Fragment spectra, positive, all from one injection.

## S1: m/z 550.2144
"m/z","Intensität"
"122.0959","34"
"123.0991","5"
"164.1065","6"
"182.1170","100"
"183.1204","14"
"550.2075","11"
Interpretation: By mass alone: 164.1065 C10H14NO+, 122.0959 C8H12N+. Retention time: 406 s.

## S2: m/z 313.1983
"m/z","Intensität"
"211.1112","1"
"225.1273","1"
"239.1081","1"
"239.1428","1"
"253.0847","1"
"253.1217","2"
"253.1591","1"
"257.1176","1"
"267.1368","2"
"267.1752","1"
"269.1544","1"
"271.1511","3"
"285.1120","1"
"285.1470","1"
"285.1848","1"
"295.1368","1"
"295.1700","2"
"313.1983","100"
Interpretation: Composition C15H30NaO5+; not identified further. This scan alone may not settle the call. Retention time: 406 s.

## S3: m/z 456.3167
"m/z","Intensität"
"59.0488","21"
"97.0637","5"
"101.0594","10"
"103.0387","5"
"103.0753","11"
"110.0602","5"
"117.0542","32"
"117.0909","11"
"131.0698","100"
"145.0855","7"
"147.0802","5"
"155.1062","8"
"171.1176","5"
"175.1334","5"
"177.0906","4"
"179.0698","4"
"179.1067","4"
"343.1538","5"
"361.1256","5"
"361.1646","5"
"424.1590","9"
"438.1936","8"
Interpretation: Ion C21H46NO9+, likely [M+NH4]+ of C21H42O9; structure open. This scan alone may not settle the call. Confidence 0.90. Retention time: 394 s.
Chance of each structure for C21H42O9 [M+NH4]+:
- CC(O)COC(C)COC(C)COC(C)COC(C)COC(C)COC(C)C(=O)O (in silico) 14%
- CC(O)COC(C)COC(C)COC(C)COC(C)COC(C)COCCC(=O)O 4%
- not listed 82%
Fragment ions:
- m/z 59.0488 C3H7O+
- m/z 97.0637 C6H9O+
- m/z 101.0594 C5H9O2+
- m/z 103.0387 C4H7O3+
- m/z 103.0753 C5H11O2+
- m/z 117.0542 C5H9O3+
- m/z 117.0909 C6H13O2+
- m/z 131.0698 C6H11O3+
- m/z 145.0855 C7H13O3+
- m/z 147.0802 C10H11O+
- m/z 155.1062 C9H15O2+
- m/z 177.0906 C11H13O2+
- m/z 179.0698 C10H11O3+
- m/z 179.1067 C11H15O2+

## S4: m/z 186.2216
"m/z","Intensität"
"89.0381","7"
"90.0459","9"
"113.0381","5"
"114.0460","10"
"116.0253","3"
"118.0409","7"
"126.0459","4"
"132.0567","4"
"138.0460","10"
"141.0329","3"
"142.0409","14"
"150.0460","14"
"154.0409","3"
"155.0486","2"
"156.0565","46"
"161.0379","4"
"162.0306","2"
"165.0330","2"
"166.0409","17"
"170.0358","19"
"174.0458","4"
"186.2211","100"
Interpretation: Unknown. Retention time: 401 s.

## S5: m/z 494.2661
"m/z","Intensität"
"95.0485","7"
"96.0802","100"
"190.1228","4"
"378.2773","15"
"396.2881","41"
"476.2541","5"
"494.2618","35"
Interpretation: Losses from the precursor: H3PO4 to 396.2881. By mass alone: 96.0802 C6H10N+, 95.0485 C6H7O+. Retention time: 409 s.

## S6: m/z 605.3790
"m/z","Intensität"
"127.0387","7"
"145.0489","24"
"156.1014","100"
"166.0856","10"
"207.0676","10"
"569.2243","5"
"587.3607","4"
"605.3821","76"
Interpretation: By mass alone: 156.1014 C8H14NO2+, 145.0489 C6H9O4+, 127.0387 C6H7O3+. Retention time: 403 s.

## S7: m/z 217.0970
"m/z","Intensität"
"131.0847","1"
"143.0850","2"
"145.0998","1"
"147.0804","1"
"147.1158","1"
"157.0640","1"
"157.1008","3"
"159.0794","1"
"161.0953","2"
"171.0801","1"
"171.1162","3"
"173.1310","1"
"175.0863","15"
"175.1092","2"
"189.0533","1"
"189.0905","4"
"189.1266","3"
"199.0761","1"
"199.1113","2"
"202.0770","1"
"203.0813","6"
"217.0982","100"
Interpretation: Losses from the precursor: C2H2O to 175.0863. Formula candidates: C12H13N2O2+ (score 0.72, explains 60%). Under C12H13N2O2+: fragment formulas: 203.0813 C11H11N2O2+, 175.0863 C10H11N2O+, 161.0953 C11H13O+, 159.0794 C11H11O+, 157.0640 C11H9O+, 147.0804 C10H11O+, 145.0998 C11H13+, 143.0850 C11H11+, 131.0847 C10H11+. Retention time: 396 s.

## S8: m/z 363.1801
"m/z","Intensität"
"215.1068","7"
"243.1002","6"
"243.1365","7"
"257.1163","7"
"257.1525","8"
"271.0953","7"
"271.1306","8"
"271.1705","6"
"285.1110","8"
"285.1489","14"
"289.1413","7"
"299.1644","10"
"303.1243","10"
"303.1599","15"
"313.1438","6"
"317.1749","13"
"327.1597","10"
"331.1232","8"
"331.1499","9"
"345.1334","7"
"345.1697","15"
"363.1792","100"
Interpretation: Ion C20H27O6+, likely [M+H]+ of C20H26O6; structure open. Retention time: 398 s.

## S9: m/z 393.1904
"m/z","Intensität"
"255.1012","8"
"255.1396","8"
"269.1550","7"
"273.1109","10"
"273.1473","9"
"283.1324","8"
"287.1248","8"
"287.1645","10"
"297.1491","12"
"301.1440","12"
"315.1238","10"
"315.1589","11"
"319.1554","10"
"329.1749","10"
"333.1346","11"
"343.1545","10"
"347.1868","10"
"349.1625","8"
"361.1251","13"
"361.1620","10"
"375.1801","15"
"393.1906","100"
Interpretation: Ion C21H29O7+, likely [M+H]+ of C21H28O7; structure open. Retention time: 399 s.

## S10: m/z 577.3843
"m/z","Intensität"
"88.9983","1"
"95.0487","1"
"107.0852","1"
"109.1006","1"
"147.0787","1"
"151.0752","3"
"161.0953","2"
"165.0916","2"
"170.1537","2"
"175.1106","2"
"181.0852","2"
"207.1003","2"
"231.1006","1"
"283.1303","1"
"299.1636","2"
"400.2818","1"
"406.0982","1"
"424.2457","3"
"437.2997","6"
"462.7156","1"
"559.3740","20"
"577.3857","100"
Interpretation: Ion formula probably C32H53N2O7+. This scan alone may not settle the call. Confidence 0.75. Retention time: 413 s.
Fragment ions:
- m/z 95.0487 C6H7O+
- m/z 107.0852 C8H11+
- m/z 109.1006 C8H13+
- m/z 151.0752 C9H11O2+
- m/z 161.0953 C11H13O+
- m/z 170.1537 C10H20NO+
- m/z 175.1106 C12H15O+
- m/z 181.0852 C10H13O3+
- m/z 207.1003 C12H15O3+
- m/z 231.1006 C14H15O3+
- m/z 299.1636 C19H23O3+
- m/z 400.2818 C25H38NO3+ loss of C7H15NO4
- m/z 424.2457 C23H36O7+•
- m/z 437.2997 C24H41N2O5+ loss of C8H12O2
- m/z 559.3740 C32H51N2O6+ loss of H2O
- m/z 577.3857 C32H53N2O7+ precursor

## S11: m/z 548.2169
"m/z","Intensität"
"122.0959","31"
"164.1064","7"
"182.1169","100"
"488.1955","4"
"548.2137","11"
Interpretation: Formula candidates: C24H40NO9P2+ (score 0.54, explains 100%); C20H38NO16+ (score 0.18, explains 95%). The first would be C24H39NO9P2 as [M+H]+. Under C24H40NO9P2+: assigned ions: 488.1955 C22H36NO7P2+, 182.1169 C10H16NO2+, 164.1064 C10H14NO+, 122.0959 C8H12N+. Retention time: 405 s.

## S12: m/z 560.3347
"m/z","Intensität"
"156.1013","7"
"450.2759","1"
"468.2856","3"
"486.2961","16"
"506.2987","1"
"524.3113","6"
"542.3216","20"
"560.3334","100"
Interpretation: Losses from the precursor: H2O to 542.3216, 2 H2O to 524.3113. Formula candidates: C28H51NO8P+ (score 0.70, explains 82%); C33H47NNaO5+ (score 0.21, explains 82%). The first would be C28H50NO8P as [M+H]+. Under C28H51NO8P+: fragment formulas: 542.3216 C28H49NO7P+, 524.3113 C28H47NO6P+, 486.2961 C25H45NO6P+, 468.2856 C25H43NO5P+, 450.2759 C25H41NO4P+, 156.1013 C8H14NO2+. Retention time: 408 s.

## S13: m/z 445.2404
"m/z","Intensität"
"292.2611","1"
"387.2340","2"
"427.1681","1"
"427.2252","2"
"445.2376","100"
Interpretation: Composition C20H38NaO9+; not identified further. This ion alone may not settle the call. Retention time: 413 s.

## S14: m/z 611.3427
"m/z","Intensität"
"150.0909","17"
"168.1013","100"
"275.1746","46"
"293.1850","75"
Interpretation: Composition C33H47N4O7+; not identified further. Likely class: Tetrapyrroles and derivatives. This scan alone may not settle the call. Confidence 0.94. Retention time: 402 s.
Fragment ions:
- m/z 150.0909 C9H12NO+
- m/z 168.1013 C9H14NO2+
- m/z 275.1746 C16H23N2O2+
- m/z 293.1850 C16H25N2O3+

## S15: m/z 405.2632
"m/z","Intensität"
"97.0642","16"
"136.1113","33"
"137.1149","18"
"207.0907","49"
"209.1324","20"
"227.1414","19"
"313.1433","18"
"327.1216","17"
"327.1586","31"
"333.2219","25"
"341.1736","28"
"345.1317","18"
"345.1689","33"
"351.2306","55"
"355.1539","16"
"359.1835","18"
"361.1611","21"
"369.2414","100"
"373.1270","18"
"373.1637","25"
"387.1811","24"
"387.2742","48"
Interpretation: Ion C24H37O5+, likely [M+H]+ of C24H36O5; structure open. Retention time: 405 s.

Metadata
Source given for the study: environmental samples
Mass spectrometer: LTQ Orbitrap Elite
Latitude and longitude as deposited: 32.54 N, 117.13 W
Setting: surf zone
Material: seawater or river water
Method: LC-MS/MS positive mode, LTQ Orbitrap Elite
Extract: PPL solid-phase extraction
Site: Border Field
Dataset: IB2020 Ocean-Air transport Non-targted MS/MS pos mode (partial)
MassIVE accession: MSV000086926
